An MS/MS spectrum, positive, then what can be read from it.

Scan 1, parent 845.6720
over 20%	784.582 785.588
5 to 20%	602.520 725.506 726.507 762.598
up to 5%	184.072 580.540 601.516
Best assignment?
Assigned ions: 762.598 C42H85NO8P+, 184.072 C5H15NO4P+. A weak lead: PE 42:2, C47H90NO8P, [M+NH4]+. RT = 7.1 min

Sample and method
Source: Mus musculus
Time: 1 year old
Genotype: ABCA1/ABCG1 double knockout, macrophage specific (LysM Cre)
Sex: female
Method: QTOF positive mode
Material: retinal tissue
Title: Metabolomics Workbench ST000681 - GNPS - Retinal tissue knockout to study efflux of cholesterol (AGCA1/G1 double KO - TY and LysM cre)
